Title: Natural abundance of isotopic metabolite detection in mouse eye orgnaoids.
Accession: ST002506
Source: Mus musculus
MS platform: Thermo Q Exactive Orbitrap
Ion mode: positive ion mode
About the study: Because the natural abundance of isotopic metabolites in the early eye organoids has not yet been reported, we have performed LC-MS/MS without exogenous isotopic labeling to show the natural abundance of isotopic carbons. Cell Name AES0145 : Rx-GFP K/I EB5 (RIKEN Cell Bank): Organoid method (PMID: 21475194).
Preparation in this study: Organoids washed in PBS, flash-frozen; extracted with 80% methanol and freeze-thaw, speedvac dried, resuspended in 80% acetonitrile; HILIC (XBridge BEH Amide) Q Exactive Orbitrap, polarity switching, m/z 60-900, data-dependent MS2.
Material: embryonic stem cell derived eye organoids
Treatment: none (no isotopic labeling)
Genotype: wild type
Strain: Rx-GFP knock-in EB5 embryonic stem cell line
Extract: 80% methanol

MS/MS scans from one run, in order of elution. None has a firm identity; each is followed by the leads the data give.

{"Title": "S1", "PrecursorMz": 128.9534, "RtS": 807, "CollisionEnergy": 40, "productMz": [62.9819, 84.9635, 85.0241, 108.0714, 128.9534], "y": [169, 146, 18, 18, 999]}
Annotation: Likely inorganic or metal-containing ion.

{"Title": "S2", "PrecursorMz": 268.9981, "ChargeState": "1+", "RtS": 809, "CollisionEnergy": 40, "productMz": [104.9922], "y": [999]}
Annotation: Reads as salt cluster ion (C6H9O6Na4+). This scan alone may not settle the call.

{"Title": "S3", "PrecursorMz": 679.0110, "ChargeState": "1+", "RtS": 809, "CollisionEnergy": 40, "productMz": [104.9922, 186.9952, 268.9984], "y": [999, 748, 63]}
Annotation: Reads as salt cluster ion (C16H24O16Na9+).

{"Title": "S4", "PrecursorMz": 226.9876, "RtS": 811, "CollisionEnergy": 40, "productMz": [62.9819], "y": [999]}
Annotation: Reads as salt cluster ion (C4H7O5Na4+). This scan alone may not settle the call.

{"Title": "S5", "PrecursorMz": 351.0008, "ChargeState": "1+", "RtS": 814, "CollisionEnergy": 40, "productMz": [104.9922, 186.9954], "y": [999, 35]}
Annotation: Reads as salt cluster ion (C8H12O8Na5+).

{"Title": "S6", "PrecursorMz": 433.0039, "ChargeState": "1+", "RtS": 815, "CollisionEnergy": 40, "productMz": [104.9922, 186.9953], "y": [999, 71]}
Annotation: Reads as salt cluster ion (C10H15O10Na6+).

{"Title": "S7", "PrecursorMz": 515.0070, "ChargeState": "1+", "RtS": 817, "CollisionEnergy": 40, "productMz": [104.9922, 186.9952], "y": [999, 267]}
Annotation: Reads as salt cluster ion (C12H18O12Na7+).

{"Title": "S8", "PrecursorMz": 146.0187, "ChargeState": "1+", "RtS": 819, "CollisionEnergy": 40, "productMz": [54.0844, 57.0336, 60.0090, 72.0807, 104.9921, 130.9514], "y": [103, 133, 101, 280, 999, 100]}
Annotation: No confident formula. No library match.
